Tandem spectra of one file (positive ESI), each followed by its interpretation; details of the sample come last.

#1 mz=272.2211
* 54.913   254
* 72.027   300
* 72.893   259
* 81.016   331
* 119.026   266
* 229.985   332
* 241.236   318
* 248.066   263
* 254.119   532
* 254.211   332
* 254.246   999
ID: Tentative composition C15H30NO3+. RT 462 s.

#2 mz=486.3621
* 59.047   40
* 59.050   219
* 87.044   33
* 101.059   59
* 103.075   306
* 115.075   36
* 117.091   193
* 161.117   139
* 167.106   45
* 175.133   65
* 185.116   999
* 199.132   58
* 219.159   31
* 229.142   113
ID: Ion C23H52NO9+, likely [M+NH4]+ of C23H48O9; structure open. A better scan would help confirm this. (p = 0.88). RT 395 s.
Peak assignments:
- 229.142 C12H21O4+
- 199.132 C11H19O3+
- 185.116 C10H17O3+
- 175.133 C9H19O3+
- 167.106 C10H15O2+
- 161.117 C8H17O3+
- 117.091 C6H13O2+
- 103.075 C5H11O2+
- 101.059 C5H9O2+
- 59.050 C3H7O+
Possible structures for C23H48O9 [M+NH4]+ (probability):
- CC(O)COC(C)COC(C)COC(C)COC(C)COC(C)COC(C)COCCO (in silico) (7%)
- CC(CO)OCC(C)OCC(C)OCC(C)OCC(C)OCC(C)OCC(C)OCCO (in silico) (3%)
- other (90%)

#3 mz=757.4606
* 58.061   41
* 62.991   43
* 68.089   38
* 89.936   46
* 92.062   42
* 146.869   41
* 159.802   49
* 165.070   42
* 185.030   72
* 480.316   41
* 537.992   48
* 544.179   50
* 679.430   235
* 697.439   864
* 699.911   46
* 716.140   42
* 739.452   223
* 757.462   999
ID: Neutral losses: C2H4O2 to 697.439. Tentative formulas, best first: C42H65N2O10+ (score 0.52, explains 47%). The first would be C42H64N2O10 as [M+H]+. Under C42H65N2O10+: main product ions: 739.452 C42H63N2O9+, 697.439 C40H61N2O8+, 679.430 C40H59N2O7+, 480.316 C23H46NO9+, 165.070 C13H9+. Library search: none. RT 484 s.

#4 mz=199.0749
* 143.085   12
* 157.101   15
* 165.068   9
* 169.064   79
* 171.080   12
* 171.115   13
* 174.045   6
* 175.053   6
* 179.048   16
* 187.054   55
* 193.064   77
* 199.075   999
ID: The ion is C13H11O2+. Possibly formed in the source. RT 490 s.

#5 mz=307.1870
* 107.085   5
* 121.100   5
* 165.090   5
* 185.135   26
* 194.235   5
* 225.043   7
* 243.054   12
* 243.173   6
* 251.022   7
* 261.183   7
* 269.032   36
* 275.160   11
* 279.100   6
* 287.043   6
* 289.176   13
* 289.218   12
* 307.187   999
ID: Tentative composition C16H28NaO4+. Another ion of the same compound would help confirm this. RT 465 s.

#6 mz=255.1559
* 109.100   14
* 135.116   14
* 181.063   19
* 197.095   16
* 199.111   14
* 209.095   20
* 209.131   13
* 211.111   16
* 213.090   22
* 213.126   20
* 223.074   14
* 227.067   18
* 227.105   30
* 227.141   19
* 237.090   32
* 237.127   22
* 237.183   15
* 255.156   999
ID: No formula scored well. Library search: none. RT 453 s.

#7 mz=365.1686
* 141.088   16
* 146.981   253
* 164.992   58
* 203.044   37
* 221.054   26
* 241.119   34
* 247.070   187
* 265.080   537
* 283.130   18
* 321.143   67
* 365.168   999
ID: [M+Na]+ of C14H31O7P, probably bis(2-butoxyethyl) 2-hydroxyethyl phosphate, CCCCOCCOP(=O)(OCCO)OCCOCCCC. (p = 0.74). RT 437 s.
Peak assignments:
- 365.168 precursor
- 321.143 C12H27NaO6P+ (C2H4O lost)
- 265.080 C8H19NaO6P+
- 247.070 C8H17NaO5P+
- 241.119 C9H22O5P+
- 221.054 C6H15NaO5P+
- 203.044 C6H13NaO4P+
- 164.992 C2H7NaO5P+
- 146.981 C2H5NaO4P+
Possible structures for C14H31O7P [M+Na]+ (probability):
- bis(2-butoxyethyl) 2-hydroxyethyl phosphate, CCCCOCCOP(=O)(OCCO)OCCOCCCC (74%)
- other (26%)

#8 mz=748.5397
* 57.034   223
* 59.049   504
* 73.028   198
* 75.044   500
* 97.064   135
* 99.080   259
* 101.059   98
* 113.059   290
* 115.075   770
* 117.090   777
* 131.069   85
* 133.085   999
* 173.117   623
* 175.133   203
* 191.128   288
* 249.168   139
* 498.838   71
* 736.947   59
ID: Ion C36H78NO14+, likely [M+NH4]+ of C36H74O14; structure open. (p = 0.82). RT 489 s.
Peak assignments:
- 249.168 C12H25O5+
- 191.128 C9H19O4+
- 175.133 C9H19O3+
- 173.117 C9H17O3+
- 133.085 C6H13O3+
- 131.069 C6H11O3+
- 117.090 C6H13O2+
- 115.075 C6H11O2+
- 113.059 C6H9O2+
- 101.059 C5H9O2+
- 99.080 C6H11O+
- 97.064 C6H9O+
- 75.044 C3H7O2+
- 73.028 C3H5O2+
- 59.049 C3H7O+
- 57.034 C3H5O+
Possible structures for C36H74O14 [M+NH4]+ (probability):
- CC(O)COC(C)COC(C)COC(C)COC(C)COC(C)COC(C)COC(C)COC(C)COC(C)COC(C)COCC(O)CO (in silico) (4%)
- OCCCOCCCOCCCOCCCOCC(COCCCOCCCOCCCOCCCO)OCCCOCCCOCCCO (3%)
- CC(O)COC(C)COC(C)COC(C)COC(C)COC(C)COC(C)COC(C)COC(C)COC(C)COC(C)COC(CO)CO (in silico) (3%)
- other (90%)

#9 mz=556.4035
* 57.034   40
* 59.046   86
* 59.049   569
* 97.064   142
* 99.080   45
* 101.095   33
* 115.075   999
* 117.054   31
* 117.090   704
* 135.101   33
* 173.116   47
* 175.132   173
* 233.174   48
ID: Ion C27H58NO10+, likely [M+NH4]+ of C27H54O10; structure open. (p = 0.86). RT 484 s.
Peak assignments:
- 233.174 C12H25O4+
- 175.132 C9H19O3+
- 173.116 C9H17O3+
- 117.090 C6H13O2+
- 115.075 C6H11O2+
- 99.080 C6H11O+
- 97.064 C6H9O+
- 59.049 C3H7O+

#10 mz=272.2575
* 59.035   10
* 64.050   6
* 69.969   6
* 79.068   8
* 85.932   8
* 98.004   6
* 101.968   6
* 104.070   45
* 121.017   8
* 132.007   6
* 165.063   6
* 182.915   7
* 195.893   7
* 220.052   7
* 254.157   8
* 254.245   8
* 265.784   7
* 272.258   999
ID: Ion C16H34NO2+, likely [M+H]+ of C16H33NO2; structure open. RT 476 s.

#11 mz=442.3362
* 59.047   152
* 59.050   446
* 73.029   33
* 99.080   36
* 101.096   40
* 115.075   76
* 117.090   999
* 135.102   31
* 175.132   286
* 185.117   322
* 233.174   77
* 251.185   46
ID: Likely PPG (7), CC(O)COC(C)COC(C)COC(C)COC(C)COC(C)COC(C)CO or a close isomer (C21H44O8, [M+NH4]+). (p = 0.89). RT 388 s.
Peak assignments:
- 251.185 C12H27O5+
- 233.174 C12H25O4+
- 185.117 C10H17O3+
- 175.132 C9H19O3+
- 117.090 C6H13O2+
- 115.075 C6H11O2+
- 101.096 C6H13O+
- 59.050 C3H7O+
Possible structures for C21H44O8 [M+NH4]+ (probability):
- PPG (7), CC(O)COC(C)COC(C)COC(C)COC(C)COC(C)COC(C)CO (49%)
- CC(O)COCC(C)OCC(C)OCC(C)OCC(C)OCC(C)OCC(C)O (6%)
- other (45%)

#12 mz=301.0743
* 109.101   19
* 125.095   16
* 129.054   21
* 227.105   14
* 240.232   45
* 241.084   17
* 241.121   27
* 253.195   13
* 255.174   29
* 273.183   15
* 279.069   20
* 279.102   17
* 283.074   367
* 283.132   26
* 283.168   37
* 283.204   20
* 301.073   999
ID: By mass alone: 129.054 C6H9O3+, 109.101 C8H13+. No formula scored well. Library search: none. RT 442 s.

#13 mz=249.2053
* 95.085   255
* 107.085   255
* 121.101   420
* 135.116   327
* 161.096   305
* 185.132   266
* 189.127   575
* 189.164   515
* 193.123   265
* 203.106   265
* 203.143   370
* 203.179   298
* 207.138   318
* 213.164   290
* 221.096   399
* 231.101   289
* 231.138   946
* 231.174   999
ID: Tentative composition C13H29O4+. The call may need more than this one scan. RT 441 s.

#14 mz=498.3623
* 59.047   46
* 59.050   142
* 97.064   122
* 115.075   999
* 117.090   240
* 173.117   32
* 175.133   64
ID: Ion C24H52NO9+, likely [M+NH4]+ of C24H48O9; structure open. (p = 0.85). RT 448 s.
Peak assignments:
- 175.133 C9H19O3+
- 117.090 C6H13O2+
- 115.075 C6H11O2+
- 97.064 C6H9O+
- 59.050 C3H7O+

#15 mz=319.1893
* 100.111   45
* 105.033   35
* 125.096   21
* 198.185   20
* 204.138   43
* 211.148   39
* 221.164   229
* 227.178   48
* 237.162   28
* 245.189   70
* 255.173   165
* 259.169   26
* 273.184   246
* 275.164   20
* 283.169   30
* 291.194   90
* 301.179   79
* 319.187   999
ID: Neutral losses: H2O to 301.179, CO to 291.194, CH2O2 to 273.184, CH2O2 + H2O to 255.173. By mass alone: 125.096 C8H13O+, 100.111 C6H14N+. No formula scored well. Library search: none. RT 447 s.

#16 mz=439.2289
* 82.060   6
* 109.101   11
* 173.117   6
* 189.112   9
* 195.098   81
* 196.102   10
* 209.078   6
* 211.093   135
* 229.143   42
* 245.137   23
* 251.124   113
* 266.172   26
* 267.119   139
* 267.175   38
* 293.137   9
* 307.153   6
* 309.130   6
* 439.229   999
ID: Tentative composition C21H36NaO8+. RT 447 s.
Peak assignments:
- 439.229 precursor
- 267.119 C12H20NaO5+
- 251.124 C12H20NaO4+
- 245.137 C12H21O5+
- 229.143 C12H21O4+
- 211.093 C9H16NaO4+
- 209.078 C9H14NaO4+
- 195.098 C9H16NaO3+
- 189.112 C9H17O4+
- 173.117 C9H17O3+
- 109.101 C8H13+

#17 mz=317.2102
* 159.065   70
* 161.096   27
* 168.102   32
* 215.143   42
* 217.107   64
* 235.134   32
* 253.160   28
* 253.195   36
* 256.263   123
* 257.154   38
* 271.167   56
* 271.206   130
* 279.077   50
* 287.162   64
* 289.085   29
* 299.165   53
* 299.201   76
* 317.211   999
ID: Ion C20H29O3+, likely [M+H]+ of C20H28O3; structure open. RT 441 s.

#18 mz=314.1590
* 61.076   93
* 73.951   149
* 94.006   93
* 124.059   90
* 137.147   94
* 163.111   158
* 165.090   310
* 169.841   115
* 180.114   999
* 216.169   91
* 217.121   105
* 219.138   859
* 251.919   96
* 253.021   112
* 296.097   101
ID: Tentative formulas, best first: C15H24NO6+ (score 0.60, explains 55%). Under C15H24NO6+: assigned ions: 219.138 C14H19O2+, 217.121 C14H17O2+, 165.090 C10H13O2+, 163.111 C11H15O+, 124.059 C3H10NO4+. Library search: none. RT 406 s.

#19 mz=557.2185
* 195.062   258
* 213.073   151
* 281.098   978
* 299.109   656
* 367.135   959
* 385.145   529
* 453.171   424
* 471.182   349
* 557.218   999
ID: [M+Na]+ of C24H38O13, probably CC(O)CC(=O)OC(C)CC(=O)OC(C)CC(=O)OC(C)CC(=O)OC(C)CC(=O)OC(C)CC(=O)O. (p = 0.79). RT 424 s.
Peak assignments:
- 557.218 precursor
- 471.182 C20H32NaO11+ (C4H6O2 lost)
- 453.171 C20H30NaO10+
- 385.145 C16H26NaO9+
- 367.135 C16H24NaO8+
- 299.109 C12H20NaO7+
- 281.098 C12H18NaO6+
- 213.073 C8H14NaO5+
- 195.062 C8H12NaO4+
Possible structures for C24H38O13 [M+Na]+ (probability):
- CC(O)CC(=O)OC(C)CC(=O)OC(C)CC(=O)OC(C)CC(=O)OC(C)CC(=O)OC(C)CC(=O)O (79%)
- other (21%)

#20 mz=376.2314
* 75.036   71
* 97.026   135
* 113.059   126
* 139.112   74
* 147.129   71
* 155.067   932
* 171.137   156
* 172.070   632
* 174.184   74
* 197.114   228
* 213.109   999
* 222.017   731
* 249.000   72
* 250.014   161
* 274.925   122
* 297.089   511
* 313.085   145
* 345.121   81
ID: By mass alone: 171.137 C10H19O2+, 113.059 C6H9O2+. No formula scored well. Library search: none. RT 458 s.

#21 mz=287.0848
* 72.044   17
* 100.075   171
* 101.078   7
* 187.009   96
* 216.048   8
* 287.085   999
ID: By mass alone: 100.075 C5H10NO+, 72.044 C3H6NO+. No formula scored well. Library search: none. RT 461 s.

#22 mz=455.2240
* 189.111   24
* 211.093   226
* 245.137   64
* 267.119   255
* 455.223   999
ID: Tentative composition C21H36NaO9+. RT 408 s.
Peak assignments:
- 455.223 precursor
- 267.119 C12H20NaO5+
- 245.137 C12H21O5+
- 211.093 C9H16NaO4+
- 189.111 C9H17O4+

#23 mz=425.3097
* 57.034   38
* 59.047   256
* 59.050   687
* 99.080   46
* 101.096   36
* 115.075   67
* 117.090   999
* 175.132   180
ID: Tentatively PPG (7), CC(O)COC(C)COC(C)COC(C)COC(C)COC(C)COC(C)CO (C21H44O8, [M+H]+). (p = 0.68). RT 388 s.
Peak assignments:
- 175.132 C9H19O3+
- 117.090 C6H13O2+
- 115.075 C6H11O2+
- 99.080 C6H11O+
- 59.050 C3H7O+
Possible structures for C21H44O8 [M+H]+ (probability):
- PPG (7), CC(O)COC(C)COC(C)COC(C)COC(C)COC(C)COC(C)CO (68%)
- other (32%)

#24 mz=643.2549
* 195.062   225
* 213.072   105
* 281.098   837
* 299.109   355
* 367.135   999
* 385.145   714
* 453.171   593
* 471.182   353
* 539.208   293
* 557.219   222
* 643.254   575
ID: [M+Na]+ of C28H44O15, probably CC(O)CC(=O)OC(C)CC(=O)OC(C)CC(=O)OC(C)CC(=O)OC(C)CC(=O)OC(C)CC(=O)OC(C)CC(=O)O. (p = 0.79). RT 463 s.
Peak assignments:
- 643.254 precursor
- 471.182 C20H32NaO11+
- 453.171 C20H30NaO10+
- 385.145 C16H26NaO9+
- 367.135 C16H24NaO8+
- 299.109 C12H20NaO7+
- 281.098 C12H18NaO6+
- 213.072 C8H14NaO5+
- 195.062 C8H12NaO4+
Possible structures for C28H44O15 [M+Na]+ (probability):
- CC(O)CC(=O)OC(C)CC(=O)OC(C)CC(=O)OC(C)CC(=O)OC(C)CC(=O)OC(C)CC(=O)OC(C)CC(=O)O (79%)
- other (21%)

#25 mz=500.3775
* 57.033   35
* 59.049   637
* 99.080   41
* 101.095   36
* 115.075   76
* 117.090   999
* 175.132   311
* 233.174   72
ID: [M+NH4]+ of C24H50O9, probably PPG (8), CC(O)COC(C)COC(C)COC(C)COC(C)COC(C)COC(C)COC(C)CO. (p = 0.72). RT 427 s.
Peak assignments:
- 233.174 C12H25O4+
- 175.132 C9H19O3+
- 117.090 C6H13O2+
- 115.075 C6H11O2+
- 99.080 C6H11O+
- 59.049 C3H7O+
Possible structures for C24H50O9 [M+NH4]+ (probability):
- PPG (8), CC(O)COC(C)COC(C)COC(C)COC(C)COC(C)COC(C)COC(C)CO (72%)
- CC(O)COC(C)COC(C)COC(C)COCC(C)OCC(C)OCC(C)OCC(C)O (6%)
- other (22%)

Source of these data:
Source given for the study: environmental samples
Instrument: LTQ Orbitrap Elite
Study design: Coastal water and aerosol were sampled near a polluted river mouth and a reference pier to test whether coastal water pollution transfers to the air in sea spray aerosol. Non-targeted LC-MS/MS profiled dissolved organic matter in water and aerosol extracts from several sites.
Latitude and longitude as deposited: 32.63 N, 117.14 W
Method: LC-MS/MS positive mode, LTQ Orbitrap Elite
Material: aerosol
Setting: coastal air
Study: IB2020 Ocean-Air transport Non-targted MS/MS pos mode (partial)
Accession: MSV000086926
